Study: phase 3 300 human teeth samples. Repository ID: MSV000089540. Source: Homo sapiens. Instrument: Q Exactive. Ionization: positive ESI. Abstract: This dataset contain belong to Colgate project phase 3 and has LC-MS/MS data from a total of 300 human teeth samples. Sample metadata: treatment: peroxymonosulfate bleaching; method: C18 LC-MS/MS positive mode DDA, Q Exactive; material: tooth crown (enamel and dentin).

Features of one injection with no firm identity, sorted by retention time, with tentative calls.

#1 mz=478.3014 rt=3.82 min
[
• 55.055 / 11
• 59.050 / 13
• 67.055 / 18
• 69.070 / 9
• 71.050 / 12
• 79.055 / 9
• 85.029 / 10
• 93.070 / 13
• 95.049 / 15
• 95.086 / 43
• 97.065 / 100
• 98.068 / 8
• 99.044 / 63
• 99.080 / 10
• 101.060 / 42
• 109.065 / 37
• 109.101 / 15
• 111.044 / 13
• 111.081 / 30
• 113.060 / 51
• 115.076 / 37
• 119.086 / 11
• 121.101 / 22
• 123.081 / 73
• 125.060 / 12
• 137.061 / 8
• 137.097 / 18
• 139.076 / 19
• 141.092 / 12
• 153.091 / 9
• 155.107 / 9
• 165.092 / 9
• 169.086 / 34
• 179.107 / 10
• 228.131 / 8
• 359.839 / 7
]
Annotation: Ion C23H44NO9+, likely [M+NH4]+ of C23H40O9; structure open. Confidence 0.83.
Assigned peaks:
  179.107: C11H15O2+
  169.086: C9H13O3+
  165.092: C10H13O2+
  155.107: C9H15O2+
  153.091: C9H13O2+
  141.092: C8H13O2+
  139.076: C8H11O2+
  137.097: C9H13O+
  137.061: C8H9O2+
  125.060: C7H9O2+
  121.101: C9H13+
  119.086: C9H11+
  115.076: C6H11O2+
  113.060: C6H9O2+
  111.081: C7H11O+
  111.044: C6H7O2+
  109.101: C8H13+
  109.065: C7H9O+
  101.060: C5H9O2+
  99.080: C6H11O+
  99.044: C5H7O2+
  97.065: C6H9O+
  95.086: C7H11+
  95.049: C6H7O+
  93.070: C7H9+
  85.029: C4H5O2+
  79.055: C6H7+
  71.050: C4H7O+
  69.070: C5H9+
  67.055: C5H7+
  59.050: C3H7O+
  55.055: C4H7+

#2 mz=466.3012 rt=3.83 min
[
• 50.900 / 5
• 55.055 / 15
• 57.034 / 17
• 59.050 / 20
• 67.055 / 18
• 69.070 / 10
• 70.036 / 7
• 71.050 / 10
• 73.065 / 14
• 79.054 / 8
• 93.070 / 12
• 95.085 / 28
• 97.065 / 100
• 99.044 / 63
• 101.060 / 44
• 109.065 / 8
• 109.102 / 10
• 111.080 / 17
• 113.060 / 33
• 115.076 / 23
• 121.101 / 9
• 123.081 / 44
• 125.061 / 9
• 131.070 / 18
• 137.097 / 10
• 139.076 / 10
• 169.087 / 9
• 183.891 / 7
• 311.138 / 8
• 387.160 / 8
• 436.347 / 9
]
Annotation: Ion C22H44NO9+, likely [M+NH4]+ of C22H40O9; structure open. Confidence 0.89.
Assigned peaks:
  169.087: C9H13O3+
  139.076: C8H11O2+
  137.097: C9H13O+
  131.070: C6H11O3+
  125.061: C7H9O2+
  121.101: C9H13+
  115.076: C6H11O2+
  113.060: C6H9O2+
  111.080: C7H11O+
  109.102: C8H13+
  109.065: C7H9O+
  101.060: C5H9O2+
  99.044: C5H7O2+
  97.065: C6H9O+
  95.085: C7H11+
  93.070: C7H9+
  79.054: C6H7+
  73.065: C4H9O+
  71.050: C4H7O+
  69.070: C5H9+
  67.055: C5H7+
  59.050: C3H7O+
  57.034: C3H5O+
  55.055: C4H7+

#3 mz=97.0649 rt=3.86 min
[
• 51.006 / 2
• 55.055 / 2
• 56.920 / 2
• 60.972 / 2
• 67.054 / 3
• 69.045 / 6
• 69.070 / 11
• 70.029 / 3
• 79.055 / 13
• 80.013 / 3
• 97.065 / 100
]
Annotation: Ion C6H9O+, likely [M+H]+ of C6H8O; structure open. A better scan would help confirm this. Confidence 0.76.
Assigned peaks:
  97.065: precursor
  79.055: C6H7+ (H2O lost)
  69.070: C5H9+ (CO lost)
  67.054: C5H7+ (CH2O lost)
  55.055: C4H7+ (C2H2O lost)
Chance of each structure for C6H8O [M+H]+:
  2-cyclohexen-1-one, O=C1C=CCCC1 (30%)
  3-methyl-2-cyclopenten-1-one, CC1=CC(=O)CC1 (7%)
  cyclopentene-1-carbaldehyde, O=CC1=CCCC1 (5%)
  CC1=CCCC1=O (5%)
  not listed (53%)

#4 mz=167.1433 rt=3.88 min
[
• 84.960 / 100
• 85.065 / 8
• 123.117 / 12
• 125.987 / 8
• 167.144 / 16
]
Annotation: Ion C11H19O+, likely [M+H]+ of C11H18O; structure open. Much of the strong signal is not assigned to this ion.

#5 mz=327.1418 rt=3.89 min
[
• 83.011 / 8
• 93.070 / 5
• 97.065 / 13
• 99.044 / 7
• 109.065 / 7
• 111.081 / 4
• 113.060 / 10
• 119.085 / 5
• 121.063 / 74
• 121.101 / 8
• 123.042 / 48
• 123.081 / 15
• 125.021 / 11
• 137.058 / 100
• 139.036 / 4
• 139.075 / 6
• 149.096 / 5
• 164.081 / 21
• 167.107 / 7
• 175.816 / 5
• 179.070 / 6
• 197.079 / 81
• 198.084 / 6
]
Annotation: Ion C14H24NaO7+, likely [M+Na]+ of C14H24O7; structure open. Confidence 0.76.
Assigned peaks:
  197.079: C8H14NaO4+
  179.070: C10H11O3+
  167.107: C10H15O2+
  149.096: C10H13O+
  139.036: C5H8NaO3+
  137.058: C6H10NaO2+
  125.021: C4H6NaO3+
  123.042: C5H8NaO2+
  121.101: C9H13+
  121.063: C6H10NaO+
  119.085: C9H11+
  113.060: C6H9O2+
  111.081: C7H11O+
  109.065: C7H9O+
  99.044: C5H7O2+
  97.065: C6H9O+
  93.070: C7H9+
  83.011: C2H4NaO2+

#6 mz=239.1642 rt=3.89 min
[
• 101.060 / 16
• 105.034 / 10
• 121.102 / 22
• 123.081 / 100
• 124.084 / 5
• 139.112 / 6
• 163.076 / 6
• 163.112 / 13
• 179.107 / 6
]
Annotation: Ion C14H23O3+, likely [M+H]+ of C14H22O3; structure open. Confidence 0.85.
Assigned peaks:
  179.107: C11H15O2+ (C3H8O lost)
  163.112: C11H15O+ (C3H8O2 lost)
  139.112: C9H15O+
  121.102: C9H13+
  105.034: C7H5O+
  101.060: C5H9O2+

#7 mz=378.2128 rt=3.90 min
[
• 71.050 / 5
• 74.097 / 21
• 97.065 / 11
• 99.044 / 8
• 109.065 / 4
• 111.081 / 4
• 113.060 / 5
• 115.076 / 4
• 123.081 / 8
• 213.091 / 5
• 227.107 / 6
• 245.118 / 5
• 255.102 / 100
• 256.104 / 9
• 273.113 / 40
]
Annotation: Tentative composition C17H32NO8+. A better scan would help confirm this. Much of the strong signal is not assigned to this ion.

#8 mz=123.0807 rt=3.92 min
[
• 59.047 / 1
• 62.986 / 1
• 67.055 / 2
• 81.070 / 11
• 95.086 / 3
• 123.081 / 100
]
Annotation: Ion C8H11O+, likely [M+H]+ of C8H10O; structure open. Confidence 0.88.
Assigned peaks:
  95.086: C7H11+ (CO lost)
  81.070: C6H9+ (C2H2O lost)
  67.055: C5H7+ (C3H4O lost)

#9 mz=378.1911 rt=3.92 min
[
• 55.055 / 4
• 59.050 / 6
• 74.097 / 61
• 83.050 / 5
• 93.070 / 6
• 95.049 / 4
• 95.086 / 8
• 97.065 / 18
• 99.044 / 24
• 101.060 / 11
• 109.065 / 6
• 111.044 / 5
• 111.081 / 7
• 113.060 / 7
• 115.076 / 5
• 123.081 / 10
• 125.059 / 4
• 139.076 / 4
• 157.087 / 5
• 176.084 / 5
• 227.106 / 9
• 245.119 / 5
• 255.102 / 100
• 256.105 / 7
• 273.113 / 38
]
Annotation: Tentative composition C20H28NO6+. Confidence 0.59.
Assigned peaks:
  273.113: C16H17O4+
  245.119: C15H17O3+
  157.087: C8H13O3+
  139.076: C8H11O2+
  125.059: C7H9O2+
  115.076: C6H11O2+
  113.060: C6H9O2+
  111.081: C7H11O+
  111.044: C6H7O2+
  109.065: C7H9O+
  101.060: C5H9O2+
  99.044: C5H7O2+
  97.065: C6H9O+
  95.086: C7H11+
  95.049: C6H7O+
  93.070: C7H9+
  83.050: C5H7O+
  59.050: C3H7O+
  55.055: C4H7+

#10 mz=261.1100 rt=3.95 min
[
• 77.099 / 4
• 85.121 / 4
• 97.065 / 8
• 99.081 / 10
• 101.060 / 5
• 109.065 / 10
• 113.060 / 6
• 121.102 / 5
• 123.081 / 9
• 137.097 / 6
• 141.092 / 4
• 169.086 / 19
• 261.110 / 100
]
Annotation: Ion C13H18NaO4+, likely [M+Na]+ of C13H18O4; structure open. A better scan would help confirm this. Confidence 0.76.
Assigned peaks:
  261.110: precursor
  169.086: C9H13O3+ (C4H5NaO lost)
  141.092: C8H13O2+
  137.097: C9H13O+
  121.102: C9H13+
  113.060: C6H9O2+
  109.065: C7H9O+
  101.060: C5H9O2+
  99.081: C6H11O+
  97.065: C6H9O+

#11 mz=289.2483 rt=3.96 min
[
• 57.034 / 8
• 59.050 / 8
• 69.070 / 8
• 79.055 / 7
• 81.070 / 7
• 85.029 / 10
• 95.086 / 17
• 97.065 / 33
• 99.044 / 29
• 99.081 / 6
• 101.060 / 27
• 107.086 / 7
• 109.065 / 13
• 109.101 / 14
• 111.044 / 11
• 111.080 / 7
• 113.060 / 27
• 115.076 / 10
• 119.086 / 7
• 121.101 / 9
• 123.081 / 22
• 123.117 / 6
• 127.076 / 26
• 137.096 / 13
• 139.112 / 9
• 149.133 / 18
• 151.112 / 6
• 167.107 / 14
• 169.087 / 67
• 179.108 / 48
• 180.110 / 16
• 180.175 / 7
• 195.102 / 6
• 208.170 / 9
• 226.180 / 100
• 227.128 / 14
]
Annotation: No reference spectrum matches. Formula: undetermined. Fragments with one fitting formula: 115.076 C6H11O2+, 111.080 C7H11O+, 101.060 C5H9O2+, 97.065 C6H9O+, 85.029 C4H5O2+, 81.070 C6H9+, 69.070 C5H9+, 59.050 C3H7O+, 57.034 C3H5O+.

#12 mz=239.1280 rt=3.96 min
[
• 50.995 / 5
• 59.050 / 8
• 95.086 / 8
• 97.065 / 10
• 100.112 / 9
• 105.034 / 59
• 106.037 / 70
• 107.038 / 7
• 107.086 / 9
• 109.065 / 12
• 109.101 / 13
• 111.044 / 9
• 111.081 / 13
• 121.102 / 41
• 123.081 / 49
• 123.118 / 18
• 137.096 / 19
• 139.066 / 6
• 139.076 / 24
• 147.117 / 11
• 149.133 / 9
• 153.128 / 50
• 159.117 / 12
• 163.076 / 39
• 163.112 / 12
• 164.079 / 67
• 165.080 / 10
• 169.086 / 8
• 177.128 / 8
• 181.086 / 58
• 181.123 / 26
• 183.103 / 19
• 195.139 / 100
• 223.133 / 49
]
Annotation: Ion C13H19O4+, likely [M+H]+ of C13H18O4; structure open. Confidence 0.85.
Assigned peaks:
  195.139: C12H19O2+ (CO2 lost)
  183.103: C10H15O3+ (C3H4O lost)
  181.123: C11H17O2+ (C2H2O2 lost)
  181.086: C10H13O3+ (C3H6O lost)
  177.128: C12H17O+ (CH2O3 lost)
  169.086: C9H13O3+ (C4H6O lost)
  163.112: C11H15O+ (C2H4O3 lost)
  163.076: C10H11O2+ (C3H8O2 lost)
  159.117: C12H15+ (CH4O4 lost)
  153.128: C10H17O+ (C3H2O3 lost)
  149.133: C11H17+ (C2H2O4 lost)
  147.117: C11H15+ (C2H4O4 lost)
  139.076: C8H11O2+
  137.096: C9H13O+
  123.118: C9H15+
  121.102: C9H13+
  111.081: C7H11O+
  111.044: C6H7O2+
  109.101: C8H13+
  109.065: C7H9O+
  107.086: C8H11+
  105.034: C7H5O+
  97.065: C6H9O+
  95.086: C7H11+
  59.050: C3H7O+

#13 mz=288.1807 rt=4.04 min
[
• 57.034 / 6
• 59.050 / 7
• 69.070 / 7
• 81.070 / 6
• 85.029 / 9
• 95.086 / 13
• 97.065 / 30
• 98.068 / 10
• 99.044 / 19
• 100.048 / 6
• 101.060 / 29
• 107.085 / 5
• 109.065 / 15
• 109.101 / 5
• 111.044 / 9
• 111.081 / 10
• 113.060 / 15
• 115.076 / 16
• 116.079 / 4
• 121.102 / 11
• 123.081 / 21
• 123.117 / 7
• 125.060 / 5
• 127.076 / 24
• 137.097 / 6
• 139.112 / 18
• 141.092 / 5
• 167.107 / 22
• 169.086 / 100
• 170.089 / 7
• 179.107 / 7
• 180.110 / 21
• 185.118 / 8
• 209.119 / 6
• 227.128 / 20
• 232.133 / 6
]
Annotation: Ion C14H26NO5+, likely [M+NH4]+ of C14H22O5; structure open. Confidence 0.76.
Assigned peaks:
  227.128: C12H19O4+ (C2H7NO lost)
  185.118: C10H17O3+
  179.107: C11H15O2+
  169.086: C9H13O3+
  167.107: C10H15O2+
  141.092: C8H13O2+
  139.112: C9H15O+
  137.097: C9H13O+
  127.076: C7H11O2+
  125.060: C7H9O2+
  123.117: C9H15+
  121.102: C9H13+
  115.076: C6H11O2+
  113.060: C6H9O2+
  111.081: C7H11O+
  111.044: C6H7O2+
  109.101: C8H13+
  109.065: C7H9O+
  107.085: C8H11+
  101.060: C5H9O2+
  99.044: C5H7O2+
  97.065: C6H9O+
  95.086: C7H11+
  85.029: C4H5O2+
  81.070: C6H9+
  69.070: C5H9+
  59.050: C3H7O+
  57.034: C3H5O+

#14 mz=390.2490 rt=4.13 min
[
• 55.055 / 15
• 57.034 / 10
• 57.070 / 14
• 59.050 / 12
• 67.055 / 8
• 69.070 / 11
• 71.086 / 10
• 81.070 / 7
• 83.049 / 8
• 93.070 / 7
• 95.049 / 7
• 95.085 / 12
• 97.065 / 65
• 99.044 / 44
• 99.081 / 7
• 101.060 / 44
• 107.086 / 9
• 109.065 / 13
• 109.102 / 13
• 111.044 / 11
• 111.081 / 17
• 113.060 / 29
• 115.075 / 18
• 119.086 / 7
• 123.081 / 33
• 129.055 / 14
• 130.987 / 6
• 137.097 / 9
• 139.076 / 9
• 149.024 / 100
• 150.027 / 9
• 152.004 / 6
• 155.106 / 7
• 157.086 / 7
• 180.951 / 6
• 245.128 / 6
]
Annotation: Tentative composition C19H36NO7+. A better scan would help confirm this. Confidence 0.80.
Assigned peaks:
  157.086: C8H13O3+
  155.106: C9H15O2+
  149.024: C8H5O3+
  139.076: C8H11O2+
  137.097: C9H13O+
  129.055: C6H9O3+
  119.086: C9H11+
  115.075: C6H11O2+
  113.060: C6H9O2+
  111.081: C7H11O+
  111.044: C6H7O2+
  109.102: C8H13+
  109.065: C7H9O+
  107.086: C8H11+
  101.060: C5H9O2+
  99.081: C6H11O+
  99.044: C5H7O2+
  97.065: C6H9O+
  95.085: C7H11+
  95.049: C6H7O+
  93.070: C7H9+
  83.049: C5H7O+
  81.070: C6H9+
  71.086: C5H11+
  69.070: C5H9+
  67.055: C5H7+
  59.050: C3H7O+
  57.070: C4H9+
  57.034: C3H5O+
  55.055: C4H7+

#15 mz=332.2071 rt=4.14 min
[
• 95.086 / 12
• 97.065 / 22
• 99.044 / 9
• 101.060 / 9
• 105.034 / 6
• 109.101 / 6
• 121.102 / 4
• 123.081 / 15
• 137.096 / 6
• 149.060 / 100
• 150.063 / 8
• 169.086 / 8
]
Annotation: Ion C16H30NO6+, likely [M+NH4]+ of C16H26O6; structure open. A better scan would help confirm this. Confidence 0.82.
Assigned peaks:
  169.086: C9H13O3+
  149.060: C9H9O2+
  137.096: C9H13O+
  121.102: C9H13+
  109.101: C8H13+
  105.034: C7H5O+
  101.060: C5H9O2+
  99.044: C5H7O2+
  97.065: C6H9O+
  95.086: C7H11+

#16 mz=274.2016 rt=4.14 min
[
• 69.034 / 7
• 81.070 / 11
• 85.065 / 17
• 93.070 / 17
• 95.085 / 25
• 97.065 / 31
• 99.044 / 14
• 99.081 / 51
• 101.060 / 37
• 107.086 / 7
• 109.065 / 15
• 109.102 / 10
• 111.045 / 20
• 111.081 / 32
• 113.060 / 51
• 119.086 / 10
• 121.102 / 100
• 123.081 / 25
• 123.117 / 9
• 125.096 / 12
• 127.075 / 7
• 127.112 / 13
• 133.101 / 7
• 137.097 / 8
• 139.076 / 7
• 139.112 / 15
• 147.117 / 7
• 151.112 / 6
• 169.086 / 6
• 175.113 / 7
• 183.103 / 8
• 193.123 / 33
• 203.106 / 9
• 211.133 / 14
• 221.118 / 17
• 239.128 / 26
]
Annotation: Ion C14H28NO4+, likely [M+NH4]+ of C14H24O4; structure open. Confidence 0.82.
Assigned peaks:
  211.133: C12H19O3+ (C2H9NO lost)
  193.123: C12H17O2+ (C2H11NO2 lost)
  175.113: C12H15O+ (C2H13NO3 lost)
  147.117: C11H15+
  139.112: C9H15O+
  139.076: C8H11O2+
  137.097: C9H13O+
  133.101: C10H13+
  127.112: C8H15O+
  127.075: C7H11O2+
  125.096: C8H13O+
  123.117: C9H15+
  121.102: C9H13+
  119.086: C9H11+
  113.060: C6H9O2+
  111.081: C7H11O+
  111.045: C6H7O2+
  109.102: C8H13+
  109.065: C7H9O+
  107.086: C8H11+
  101.060: C5H9O2+
  99.081: C6H11O+
  99.044: C5H7O2+
  97.065: C6H9O+
  95.085: C7H11+
  93.070: C7H9+
  85.065: C5H9O+
  81.070: C6H9+
  69.034: C4H5O+
